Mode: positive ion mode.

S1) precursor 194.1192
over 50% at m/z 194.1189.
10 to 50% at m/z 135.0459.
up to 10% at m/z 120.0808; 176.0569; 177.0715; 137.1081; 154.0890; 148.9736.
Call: The ion is C11H16NO2+. A better scan would help confirm this. RT 9.7 min.

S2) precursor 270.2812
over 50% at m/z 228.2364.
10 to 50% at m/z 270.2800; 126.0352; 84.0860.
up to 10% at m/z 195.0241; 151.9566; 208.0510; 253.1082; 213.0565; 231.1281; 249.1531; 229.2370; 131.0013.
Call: Tentative composition C17H36NO+. A better scan would help confirm this. Some main peaks are unassigned, so the spectrum may be mixed. RT 9.8 min.

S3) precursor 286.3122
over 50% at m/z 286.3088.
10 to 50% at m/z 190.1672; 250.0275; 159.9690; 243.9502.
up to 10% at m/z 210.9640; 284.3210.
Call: Tentative composition C18H40NO+. A better scan would help confirm this. RT 9.9 min.

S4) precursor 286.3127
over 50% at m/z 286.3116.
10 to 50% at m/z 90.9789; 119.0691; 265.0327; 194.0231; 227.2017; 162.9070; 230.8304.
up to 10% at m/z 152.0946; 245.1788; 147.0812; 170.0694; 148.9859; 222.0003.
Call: Tentative composition C18H40NO+. A better scan would help confirm this. Some main peaks are unassigned, so the spectrum may be mixed. RT 9.9 min.

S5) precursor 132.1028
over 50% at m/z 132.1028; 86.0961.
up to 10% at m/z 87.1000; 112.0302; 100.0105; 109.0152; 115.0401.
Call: [M+H]+ of C6H13NO2; a weak lead is Leucine, CC(C)CC(N)C(=O)O or something close to it. Estimated probability 0.60. RT 9.9 min.
Peaks:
- m/z 132.1028 precursor
- m/z 86.0961 C5H12N+ (loss of CH2O2)
Possible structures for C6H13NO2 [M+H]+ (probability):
- Leucine, CC(C)CC(N)C(=O)O: 0.60
- Isoleucine, CCC(C)C(N)C(=O)O: 0.09
- something else: 0.31

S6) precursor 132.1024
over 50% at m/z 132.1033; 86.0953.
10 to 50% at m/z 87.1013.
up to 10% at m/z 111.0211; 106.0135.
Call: [M+H]+ of C6H13NO2; a weak lead is Leucine, CC(C)CC(N)C(=O)O or something close to it. Estimated probability 0.64. RT 10.0 min.
Peaks:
- m/z 132.1033 precursor
- m/z 86.0953 C5H12N+ (loss of CH2O2)
Possible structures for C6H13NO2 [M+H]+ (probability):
- Leucine, CC(C)CC(N)C(=O)O: 0.64
- Isoleucine, CCC(C)C(N)C(=O)O: 0.06
- something else: 0.30

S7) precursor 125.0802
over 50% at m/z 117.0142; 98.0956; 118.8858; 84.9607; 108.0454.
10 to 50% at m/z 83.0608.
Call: Likely inorganic or metal-containing ion. A better scan would help confirm this. Estimated probability 0.67. RT 10.0 min.

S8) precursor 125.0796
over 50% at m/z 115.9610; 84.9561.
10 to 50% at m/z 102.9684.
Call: Likely inorganic or metal-containing ion. A better scan would help confirm this. Estimated probability 0.72. RT 10.1 min.

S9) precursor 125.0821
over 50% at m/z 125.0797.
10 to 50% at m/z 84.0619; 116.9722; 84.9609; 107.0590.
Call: Likely inorganic or metal-containing ion. A better scan would help confirm this. Estimated probability 0.69. RT 10.1 min.

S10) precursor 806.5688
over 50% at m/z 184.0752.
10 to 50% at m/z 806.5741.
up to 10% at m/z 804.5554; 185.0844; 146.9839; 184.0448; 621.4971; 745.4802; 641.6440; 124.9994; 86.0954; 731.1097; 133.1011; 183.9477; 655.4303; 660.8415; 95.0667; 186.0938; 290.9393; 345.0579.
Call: Likely formula C46H80NO8P ([M+H]+, ion C46H81NO8P+). Estimated probability 0.82. RT 10.1 min.
Peaks:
- m/z 806.5741 precursor
- m/z 184.0752 C12H10NO+
- m/z 146.9839 C4H4O4P+

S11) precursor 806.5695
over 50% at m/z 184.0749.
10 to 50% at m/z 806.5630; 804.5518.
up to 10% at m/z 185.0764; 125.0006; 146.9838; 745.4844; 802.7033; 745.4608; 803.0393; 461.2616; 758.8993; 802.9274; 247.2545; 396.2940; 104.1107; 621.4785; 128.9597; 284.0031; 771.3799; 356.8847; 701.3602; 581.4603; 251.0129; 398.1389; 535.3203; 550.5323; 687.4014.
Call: Likely formula C46H80NO8P ([M+H]+, ion C46H81NO8P+). Likely class: Glycerophospholipids. Estimated probability 0.98. RT 10.1 min.
Peaks:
- m/z 806.5630 precursor
- m/z 146.9838 C4H4O4P+
- m/z 125.0006 C2H6O4P+

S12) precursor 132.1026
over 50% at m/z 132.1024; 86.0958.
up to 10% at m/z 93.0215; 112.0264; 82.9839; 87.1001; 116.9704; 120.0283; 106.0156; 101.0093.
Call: Likely formula C6H13NO2 ([M+H]+, ion C6H14NO2+). A better scan would help confirm this. Estimated probability 0.88. RT 10.1 min.
Peaks:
- m/z 132.1024 precursor
- m/z 86.0958 C5H12N+ (loss of CH2O2)
Possible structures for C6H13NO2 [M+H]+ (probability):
- Isoleucine, CCC(C)C(N)C(=O)O: 0.30
- Leucine, CC(C)CC(N)C(=O)O: 0.04
- something else: 0.66

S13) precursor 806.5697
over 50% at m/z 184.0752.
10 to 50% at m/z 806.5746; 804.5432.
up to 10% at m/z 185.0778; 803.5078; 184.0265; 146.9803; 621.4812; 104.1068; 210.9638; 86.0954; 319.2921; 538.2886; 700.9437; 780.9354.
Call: Probably PC 38:6, C46H80NO8P, as [M+H]+. Estimated probability 0.75. RT 10.2 min.
Peaks:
- m/z 806.5746 precursor
- m/z 184.0752 C12H10NO+

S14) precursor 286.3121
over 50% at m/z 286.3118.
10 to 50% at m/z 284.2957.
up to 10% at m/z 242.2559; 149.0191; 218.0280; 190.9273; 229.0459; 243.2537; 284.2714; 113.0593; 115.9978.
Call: Tentative composition C18H40NO+. A better scan would help confirm this. RT 10.2 min.

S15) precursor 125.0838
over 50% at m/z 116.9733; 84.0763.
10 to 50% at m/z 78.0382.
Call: Likely inorganic or metal-containing ion. A better scan would help confirm this. Estimated probability 0.64. RT 10.2 min.

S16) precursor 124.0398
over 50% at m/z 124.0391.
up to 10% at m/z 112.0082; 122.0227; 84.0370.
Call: Tentative composition C6H6NO2+. A better scan would help confirm this. RT 10.2 min.

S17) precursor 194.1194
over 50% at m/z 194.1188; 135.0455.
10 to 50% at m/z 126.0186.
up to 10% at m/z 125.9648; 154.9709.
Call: The ion is C11H16NO2+. A better scan would help confirm this. Estimated probability 0.97. RT 10.3 min.
Peaks:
- m/z 194.1188 precursor
- m/z 135.0455 C8H7O2+ (loss of C3H9N)

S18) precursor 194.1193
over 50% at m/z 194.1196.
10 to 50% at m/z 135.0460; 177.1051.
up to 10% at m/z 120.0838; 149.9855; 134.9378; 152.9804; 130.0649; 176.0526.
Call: The ion is C11H16NO2+. A better scan would help confirm this. RT 10.3 min.

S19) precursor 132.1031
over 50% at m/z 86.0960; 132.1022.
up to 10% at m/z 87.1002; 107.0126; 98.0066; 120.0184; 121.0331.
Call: Likely formula C6H13NO2 ([M+H]+, ion C6H14NO2+). A better scan would help confirm this. Estimated probability 0.90. RT 10.3 min.
Peaks:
- m/z 132.1022 precursor
- m/z 86.0960 C5H12N+ (loss of CH2O2)
Possible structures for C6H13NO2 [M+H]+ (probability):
- Leucine, CC(C)CC(N)C(=O)O: 0.45
- Isoleucine, CCC(C)C(N)C(=O)O: 0.07
- something else: 0.48

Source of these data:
Acquired on: maXis
Sample metadata: run type: blank
Dataset: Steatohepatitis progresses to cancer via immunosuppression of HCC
